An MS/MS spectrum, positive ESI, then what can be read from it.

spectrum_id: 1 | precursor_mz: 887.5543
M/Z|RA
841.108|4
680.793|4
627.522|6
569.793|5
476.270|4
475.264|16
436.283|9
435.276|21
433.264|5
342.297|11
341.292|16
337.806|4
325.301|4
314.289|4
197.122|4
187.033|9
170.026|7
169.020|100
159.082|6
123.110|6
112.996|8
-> Tentative composition C47H84O13P+. This scan alone may not settle the call. RT 715 s.

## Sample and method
Organism: Homo sapiens
Instrument: maXis
Method: aqueous extract, maXis
Material: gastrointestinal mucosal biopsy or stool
Dataset: Human dataset
Keywords: Human, Gastrointestinal tract
